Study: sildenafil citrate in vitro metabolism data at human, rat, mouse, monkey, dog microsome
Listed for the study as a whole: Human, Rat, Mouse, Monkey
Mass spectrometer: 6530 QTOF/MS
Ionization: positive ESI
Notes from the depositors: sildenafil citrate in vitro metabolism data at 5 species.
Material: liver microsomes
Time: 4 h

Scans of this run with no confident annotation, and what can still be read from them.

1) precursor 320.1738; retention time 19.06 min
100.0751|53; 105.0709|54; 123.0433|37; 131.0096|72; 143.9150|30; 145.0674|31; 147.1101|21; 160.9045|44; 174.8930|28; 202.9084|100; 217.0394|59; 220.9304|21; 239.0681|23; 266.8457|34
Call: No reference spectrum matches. No formula scored well.

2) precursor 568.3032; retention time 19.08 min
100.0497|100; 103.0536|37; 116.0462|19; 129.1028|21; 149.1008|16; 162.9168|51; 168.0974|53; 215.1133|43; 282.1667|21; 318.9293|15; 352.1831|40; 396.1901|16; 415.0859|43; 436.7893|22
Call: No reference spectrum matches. No formula scored well. Low-mass fragments fit 129.1028 C6H13N2O+.

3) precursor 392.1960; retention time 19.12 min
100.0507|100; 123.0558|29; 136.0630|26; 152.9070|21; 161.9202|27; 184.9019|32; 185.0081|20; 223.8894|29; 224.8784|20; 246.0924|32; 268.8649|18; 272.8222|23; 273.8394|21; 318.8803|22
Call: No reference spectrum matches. No formula scored well. Low-mass fragments fit 123.0558 C6H7N2O+, 100.0507 C3H6N3O+.

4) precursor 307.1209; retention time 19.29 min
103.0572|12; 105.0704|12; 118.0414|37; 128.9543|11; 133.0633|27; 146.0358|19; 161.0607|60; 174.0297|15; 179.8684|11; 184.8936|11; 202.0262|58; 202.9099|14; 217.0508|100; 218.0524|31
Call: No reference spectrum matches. No formula scored well. Low-mass fragments fit 105.0704 C8H9+.

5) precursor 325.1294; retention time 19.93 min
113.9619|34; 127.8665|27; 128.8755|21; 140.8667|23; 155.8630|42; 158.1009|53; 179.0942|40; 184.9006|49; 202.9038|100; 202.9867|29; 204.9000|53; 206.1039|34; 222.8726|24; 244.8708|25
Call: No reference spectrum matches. No formula scored well.

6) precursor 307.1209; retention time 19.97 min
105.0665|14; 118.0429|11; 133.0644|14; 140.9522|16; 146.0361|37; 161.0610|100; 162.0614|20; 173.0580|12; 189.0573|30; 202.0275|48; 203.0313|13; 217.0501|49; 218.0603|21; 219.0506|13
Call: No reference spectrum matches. No formula scored well. Neutral losses: C6H10O4 to 161.0610. Low-mass fragments fit 105.0665 C3H9N2O2+.

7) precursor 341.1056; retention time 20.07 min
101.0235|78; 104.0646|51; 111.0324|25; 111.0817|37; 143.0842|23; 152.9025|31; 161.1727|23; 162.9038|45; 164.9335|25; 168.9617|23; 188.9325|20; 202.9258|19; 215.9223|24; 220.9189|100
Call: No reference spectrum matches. No formula scored well. Low-mass fragments fit 101.0235 C4H5O3+.

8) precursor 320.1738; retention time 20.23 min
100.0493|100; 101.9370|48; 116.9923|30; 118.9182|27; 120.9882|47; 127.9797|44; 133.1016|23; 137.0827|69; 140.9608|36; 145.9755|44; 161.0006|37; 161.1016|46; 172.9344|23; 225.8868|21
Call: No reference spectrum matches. No formula scored well. Low-mass fragments fit 137.0827 C6H9N4+, 133.1016 C10H13+.
